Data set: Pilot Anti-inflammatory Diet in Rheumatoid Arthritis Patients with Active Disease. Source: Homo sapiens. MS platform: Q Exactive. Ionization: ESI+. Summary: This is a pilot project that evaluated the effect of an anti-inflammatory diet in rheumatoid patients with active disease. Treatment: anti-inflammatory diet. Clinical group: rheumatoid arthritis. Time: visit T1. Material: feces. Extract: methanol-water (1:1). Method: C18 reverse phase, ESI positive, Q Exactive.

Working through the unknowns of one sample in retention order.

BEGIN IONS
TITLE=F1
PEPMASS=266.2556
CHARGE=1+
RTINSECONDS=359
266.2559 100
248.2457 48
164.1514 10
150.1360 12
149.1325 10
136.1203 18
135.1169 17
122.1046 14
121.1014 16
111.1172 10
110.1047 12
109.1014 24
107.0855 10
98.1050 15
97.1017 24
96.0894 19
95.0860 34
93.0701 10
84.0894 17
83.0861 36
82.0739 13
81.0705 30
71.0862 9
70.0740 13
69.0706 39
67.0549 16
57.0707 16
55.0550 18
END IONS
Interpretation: The ion is C18H33O+. Class: Fatty Acyls. The selected precursor is its M+1 isotope peak.

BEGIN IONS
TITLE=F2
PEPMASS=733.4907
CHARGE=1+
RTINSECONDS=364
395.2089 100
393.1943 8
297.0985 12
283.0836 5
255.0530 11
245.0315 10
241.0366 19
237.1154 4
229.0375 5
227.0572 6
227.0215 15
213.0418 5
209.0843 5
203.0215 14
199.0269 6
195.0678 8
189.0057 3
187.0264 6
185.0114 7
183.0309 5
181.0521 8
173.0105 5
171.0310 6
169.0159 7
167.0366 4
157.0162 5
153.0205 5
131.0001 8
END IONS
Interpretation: Ranked ion formulas (unconfirmed): C41H70N2O7P+ 0.18.

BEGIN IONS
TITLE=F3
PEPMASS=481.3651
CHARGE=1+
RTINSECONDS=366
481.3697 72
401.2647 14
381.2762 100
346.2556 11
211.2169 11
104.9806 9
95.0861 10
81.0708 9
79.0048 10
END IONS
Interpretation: Tentative composition C30H50NaO3+. Another ion of the same compound would help confirm this.
Peaks:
- 81.0708: C6H9+
- 95.0861: C7H11+
- 381.2762: C24H38NaO2+
- 481.3697: precursor

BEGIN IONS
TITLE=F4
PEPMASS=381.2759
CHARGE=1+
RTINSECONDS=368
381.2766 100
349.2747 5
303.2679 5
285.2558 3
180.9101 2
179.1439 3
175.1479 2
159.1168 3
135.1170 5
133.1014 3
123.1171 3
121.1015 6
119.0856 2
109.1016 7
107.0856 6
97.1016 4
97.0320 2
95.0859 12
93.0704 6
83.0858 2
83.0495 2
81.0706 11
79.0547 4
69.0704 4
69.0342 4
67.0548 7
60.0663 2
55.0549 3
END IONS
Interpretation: Low-mass fragments fit 159.1168 C12H15+, 135.1170 C10H15+, 133.1014 C10H13+, 123.1171 C9H15+, 121.1015 C9H13+, 119.0856 C9H11+, 109.1016 C8H13+, 107.0856 C8H11+, 97.1016 C7H13+, 95.0859 C7H11+, 93.0704 C7H9+, 83.0858 C6H11+, 83.0495 C5H7O+, 81.0706 C6H9+, 79.0547 C6H7+, 69.0704 C5H9+, 69.0342 C4H5O+, 67.0548 C5H7+, 55.0549 C4H7+. Ranked ion formulas (unconfirmed): C19H42O5P+ 0.17; C21H37N2O4+ 0.13.

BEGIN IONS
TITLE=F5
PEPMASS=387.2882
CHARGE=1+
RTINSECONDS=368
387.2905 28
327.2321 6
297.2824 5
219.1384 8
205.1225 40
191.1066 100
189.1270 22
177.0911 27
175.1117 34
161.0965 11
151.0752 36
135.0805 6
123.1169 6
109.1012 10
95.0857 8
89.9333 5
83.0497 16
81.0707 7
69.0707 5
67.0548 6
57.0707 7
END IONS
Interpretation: Tentative composition C25H39O3+.
Peaks:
- 57.0707: C4H9+
- 67.0548: C5H7+
- 69.0707: C5H9+
- 81.0707: C6H9+
- 83.0497: C5H7O+
- 95.0857: C7H11+
- 109.1012: C8H13+
- 123.1169: C9H15+
- 135.0805: C9H11O+
- 151.0752: C9H11O2+
- 161.0965: C11H13O+
- 175.1117: C12H15O+
- 177.0911: C11H13O2+
- 189.1270: C13H17O+
- 191.1066: C12H15O2+
- 205.1225: C13H17O2+
- 219.1384: C14H19O2+
- 327.2321: C22H31O2+ loss of C3H8O
- 387.2905: precursor
Structure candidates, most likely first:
- 0.25 11'-Carboxy-gamma-chromanol, Cc1c(O)cc2c(c1C)OC(C)(CCCC(C)CCCC(C)CCC(=O)O)CC2 as [M+H-H2O]+
- 0.06 CC(=O)C(C)CCCC(C)=CCCC1(C)CCc2c(C)c(O)c(C)c(C)c2O1 as [M+H]+
- 0.69 not listed

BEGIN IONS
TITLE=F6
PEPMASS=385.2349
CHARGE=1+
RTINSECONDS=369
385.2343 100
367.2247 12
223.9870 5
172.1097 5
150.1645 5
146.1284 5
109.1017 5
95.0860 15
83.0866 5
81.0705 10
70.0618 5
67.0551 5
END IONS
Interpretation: Tentative composition C22H34NaO4+.
Peaks:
- 67.0551: C5H7+
- 81.0705: C6H9+
- 83.0866: C6H11+
- 95.0860: C7H11+
- 109.1017: C8H13+
- 367.2247: C22H32NaO3+ loss of H2O
- 385.2343: precursor

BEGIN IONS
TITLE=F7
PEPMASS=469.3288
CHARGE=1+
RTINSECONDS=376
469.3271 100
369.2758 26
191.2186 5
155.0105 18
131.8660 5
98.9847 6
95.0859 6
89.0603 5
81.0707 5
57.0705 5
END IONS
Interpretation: Tentative composition C28H46NaO4+.
Peaks:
- 57.0705: C4H9+
- 81.0707: C6H9+
- 95.0859: C7H11+
- 369.2758: C23H38NaO2+
- 469.3271: precursor

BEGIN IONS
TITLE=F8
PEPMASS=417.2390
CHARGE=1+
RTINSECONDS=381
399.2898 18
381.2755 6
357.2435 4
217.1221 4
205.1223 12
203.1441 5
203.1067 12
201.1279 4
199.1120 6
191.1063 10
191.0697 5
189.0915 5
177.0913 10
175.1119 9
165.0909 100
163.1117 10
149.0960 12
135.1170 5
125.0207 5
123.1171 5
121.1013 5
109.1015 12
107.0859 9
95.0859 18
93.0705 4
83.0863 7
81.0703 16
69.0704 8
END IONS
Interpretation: Low-mass fragments fit 163.1117 C11H15O+, 149.0960 C10H13O+, 135.1170 C10H15+, 123.1171 C9H15+, 109.1015 C8H13+, 107.0859 C8H11+, 95.0859 C7H11+, 83.0863 C6H11+, 81.0703 C6H9+, 69.0704 C5H9+. Ranked ion formulas (unconfirmed): C21H38O6P+ 0.38.

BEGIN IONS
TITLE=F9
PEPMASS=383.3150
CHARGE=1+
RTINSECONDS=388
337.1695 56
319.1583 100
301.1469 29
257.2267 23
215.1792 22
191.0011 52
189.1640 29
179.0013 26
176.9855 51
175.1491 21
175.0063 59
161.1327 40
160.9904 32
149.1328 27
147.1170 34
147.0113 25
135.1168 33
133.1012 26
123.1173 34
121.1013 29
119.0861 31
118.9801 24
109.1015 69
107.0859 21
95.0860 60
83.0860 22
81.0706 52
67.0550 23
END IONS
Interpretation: Low-mass fragments fit 161.1327 C12H17+, 149.1328 C11H17+, 147.1170 C11H15+, 135.1168 C10H15+, 133.1012 C10H13+, 123.1173 C9H15+, 121.1013 C9H13+, 119.0861 C9H11+, 109.1015 C8H13+, 107.0859 C8H11+, 95.0860 C7H11+, 83.0860 C6H11+, 81.0706 C6H9+.

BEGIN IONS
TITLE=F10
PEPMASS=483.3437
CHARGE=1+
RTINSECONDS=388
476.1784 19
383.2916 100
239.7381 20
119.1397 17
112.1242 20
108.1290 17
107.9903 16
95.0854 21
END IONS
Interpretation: Low-mass fragments fit 95.0854 C7H11+. Ranked ion formulas (unconfirmed): C24H52O7P+ 0.16.

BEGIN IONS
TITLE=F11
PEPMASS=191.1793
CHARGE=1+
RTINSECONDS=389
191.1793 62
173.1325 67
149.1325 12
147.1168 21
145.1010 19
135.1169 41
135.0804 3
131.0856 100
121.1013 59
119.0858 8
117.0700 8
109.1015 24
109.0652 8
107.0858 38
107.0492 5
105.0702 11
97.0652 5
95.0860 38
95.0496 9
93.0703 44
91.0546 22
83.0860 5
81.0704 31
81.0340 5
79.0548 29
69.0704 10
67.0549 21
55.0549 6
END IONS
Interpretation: The ion is C14H23+.
Peaks:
- 55.0549: C4H7+
- 67.0549: C5H7+
- 69.0704: C5H9+
- 79.0548: C6H7+
- 81.0704: C6H9+
- 83.0860: C6H11+
- 91.0546: C7H7+
- 93.0703: C7H9+ loss of C7H14
- 95.0860: C7H11+ loss of C7H12
- 105.0702: C8H9+ loss of C6H14
- 107.0858: C8H11+ loss of C6H12
- 109.1015: C8H13+ loss of C6H10
- 119.0858: C9H11+ loss of C5H12
- 121.1013: C9H13+ loss of C5H10
- 135.1169: C10H15+ loss of C4H8
- 147.1168: C11H15+ loss of C3H8
- 149.1325: C11H17+ loss of C3H6
- 191.1793: precursor

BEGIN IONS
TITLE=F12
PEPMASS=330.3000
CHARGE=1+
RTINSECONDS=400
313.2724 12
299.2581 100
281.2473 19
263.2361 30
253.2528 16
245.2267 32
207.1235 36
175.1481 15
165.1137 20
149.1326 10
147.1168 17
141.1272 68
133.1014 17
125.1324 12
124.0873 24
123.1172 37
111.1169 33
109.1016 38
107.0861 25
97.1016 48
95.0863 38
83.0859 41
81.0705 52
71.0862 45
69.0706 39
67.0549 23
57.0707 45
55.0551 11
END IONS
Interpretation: C19H40NO3+; most likely C19H36O3 as [M+NH4]+. No structure assigned.
Peaks:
- 55.0551: C4H7+
- 57.0707: C4H9+
- 67.0549: C5H7+
- 69.0706: C5H9+
- 71.0862: C5H11+
- 81.0705: C6H9+
- 83.0859: C6H11+
- 95.0863: C7H11+
- 97.1016: C7H13+
- 107.0861: C8H11+
- 109.1016: C8H13+
- 111.1169: C8H15+
- 123.1172: C9H15+
- 125.1324: C9H17+
- 133.1014: C10H13+
- 141.1272: C9H17O+
- 147.1168: C11H15+
- 149.1326: C11H17+
- 175.1481: C13H19+
- 245.2267: C18H29+ loss of CH11NO3
- 253.2528: C17H33O+ loss of C2H7NO2
- 281.2473: C18H33O2+ loss of CH7NO
- 299.2581: C18H35O3+ loss of CH5N

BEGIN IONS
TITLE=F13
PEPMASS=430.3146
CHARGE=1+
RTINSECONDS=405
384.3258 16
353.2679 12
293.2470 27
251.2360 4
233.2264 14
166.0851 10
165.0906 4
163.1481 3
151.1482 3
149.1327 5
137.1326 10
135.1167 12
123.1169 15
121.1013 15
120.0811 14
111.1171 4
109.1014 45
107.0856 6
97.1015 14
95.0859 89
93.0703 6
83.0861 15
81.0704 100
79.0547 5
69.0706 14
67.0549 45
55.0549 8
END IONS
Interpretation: Tentative composition C23H44NO6+.
Peaks:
- 55.0549: C4H7+
- 67.0549: C5H7+
- 69.0706: C5H9+
- 79.0547: C6H7+
- 81.0704: C6H9+
- 83.0861: C6H11+
- 93.0703: C7H9+
- 95.0859: C7H11+
- 97.1015: C7H13+
- 107.0856: C8H11+
- 109.1014: C8H13+
- 111.1171: C8H15+
- 121.1013: C9H13+
- 123.1169: C9H15+
- 135.1167: C10H15+
- 137.1326: C10H17+
- 149.1327: C11H17+
- 165.0906: C10H13O2+
- 233.2264: C17H29+
- 293.2470: C19H33O2+
- 353.2679: C21H37O4+ loss of C2H7NO2
Structure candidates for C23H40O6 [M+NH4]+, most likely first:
- 0.47 2,4-diacetyloxyheptadec-16-enyl acetate, C=CCCCCCCCCCCCC(CC(COC(C)=O)OC(C)=O)OC(C)=O
- 0.53 not listed

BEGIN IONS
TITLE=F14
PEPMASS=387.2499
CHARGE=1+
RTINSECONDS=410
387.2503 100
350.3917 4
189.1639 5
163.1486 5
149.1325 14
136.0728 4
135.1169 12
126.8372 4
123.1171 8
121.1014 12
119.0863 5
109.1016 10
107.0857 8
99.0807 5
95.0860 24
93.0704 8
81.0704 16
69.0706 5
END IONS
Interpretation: Low-mass fragments fit 163.1486 C12H19+, 149.1325 C11H17+, 135.1169 C10H15+, 123.1171 C9H15+, 121.1014 C9H13+, 119.0863 C9H11+, 109.1016 C8H13+, 107.0857 C8H11+, 99.0807 C6H11O+, 95.0860 C7H11+, 93.0704 C7H9+, 81.0704 C6H9+, 69.0706 C5H9+. Ranked ion formulas (unconfirmed): C22H36NaO4+ 0.17.

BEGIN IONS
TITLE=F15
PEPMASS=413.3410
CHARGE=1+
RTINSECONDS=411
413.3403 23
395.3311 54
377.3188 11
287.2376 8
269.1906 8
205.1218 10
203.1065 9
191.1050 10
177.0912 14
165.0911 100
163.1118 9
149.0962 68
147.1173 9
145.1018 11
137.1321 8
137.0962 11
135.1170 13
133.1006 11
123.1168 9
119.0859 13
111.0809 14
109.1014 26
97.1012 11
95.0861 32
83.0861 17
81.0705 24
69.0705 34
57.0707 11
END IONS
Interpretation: The ion is C28H45O2+. Class: Prenol lipids. A better scan would help confirm this.
Peaks:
- 57.0707: C4H9+
- 69.0705: C5H9+
- 81.0705: C6H9+
- 83.0861: C6H11+
- 95.0861: C7H11+
- 97.1012: C7H13+
- 109.1014: C8H13+
- 111.0809: C7H11O+
- 119.0859: C9H11+
- 123.1168: C9H15+
- 133.1006: C10H13+
- 135.1170: C10H15+
- 137.0962: C9H13O+
- 137.1321: C10H17+
- 145.1018: C11H13+
- 147.1173: C11H15+
- 149.0962: C10H13O+
- 163.1118: C11H15O+
- 165.0911: C10H13O2+
- 177.0912: C11H13O2+
- 203.1065: C13H15O2+
- 205.1218: C13H17O2+
- 269.1906: C19H25O+
- 287.2376: C20H31O+
- 395.3311: C28H43O+ loss of H2O
- 413.3403: precursor

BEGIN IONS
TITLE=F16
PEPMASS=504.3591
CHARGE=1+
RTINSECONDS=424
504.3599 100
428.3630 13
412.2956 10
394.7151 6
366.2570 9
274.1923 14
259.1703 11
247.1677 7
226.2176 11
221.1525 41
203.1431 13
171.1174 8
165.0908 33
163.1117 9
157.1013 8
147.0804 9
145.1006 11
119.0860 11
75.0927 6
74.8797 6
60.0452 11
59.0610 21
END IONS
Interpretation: Low-mass fragments fit 171.1174 C13H15+, 163.1117 C11H15O+, 157.1013 C12H13+, 119.0860 C9H11+, 59.0610 C2H7N2+.

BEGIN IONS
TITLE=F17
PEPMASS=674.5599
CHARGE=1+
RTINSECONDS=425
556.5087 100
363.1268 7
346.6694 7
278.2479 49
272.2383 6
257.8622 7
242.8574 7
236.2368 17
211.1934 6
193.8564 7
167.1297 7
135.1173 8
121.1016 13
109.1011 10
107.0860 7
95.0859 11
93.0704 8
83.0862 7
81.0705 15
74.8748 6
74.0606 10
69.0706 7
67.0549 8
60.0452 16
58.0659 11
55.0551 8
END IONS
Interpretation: Low-mass fragments fit 135.1173 C10H15+, 121.1016 C9H13+, 109.1011 C8H13+, 107.0860 C8H11+, 95.0859 C7H11+, 93.0704 C7H9+, 83.0862 C6H11+, 81.0705 C6H9+, 74.0606 C3H8NO+, 69.0706 C5H9+, 67.0549 C5H7+, 58.0659 C3H8N+.

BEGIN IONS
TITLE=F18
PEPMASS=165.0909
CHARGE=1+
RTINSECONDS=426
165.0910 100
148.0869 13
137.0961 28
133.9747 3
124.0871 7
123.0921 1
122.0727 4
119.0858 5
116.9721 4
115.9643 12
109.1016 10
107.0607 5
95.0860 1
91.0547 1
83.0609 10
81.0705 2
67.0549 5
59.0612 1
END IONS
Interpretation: The ion is C10H13O2+. May be an in-source fragment.

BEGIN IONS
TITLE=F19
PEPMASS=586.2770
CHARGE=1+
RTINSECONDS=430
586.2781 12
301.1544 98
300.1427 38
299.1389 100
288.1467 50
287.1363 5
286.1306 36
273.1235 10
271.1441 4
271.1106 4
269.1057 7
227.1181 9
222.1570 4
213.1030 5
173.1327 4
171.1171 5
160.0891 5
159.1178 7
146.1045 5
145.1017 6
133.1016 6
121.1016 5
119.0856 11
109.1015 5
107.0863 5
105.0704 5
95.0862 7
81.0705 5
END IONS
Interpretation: Low-mass fragments fit 145.1017 C11H13+, 133.1016 C10H13+, 119.0856 C9H11+, 95.0862 C7H11+.
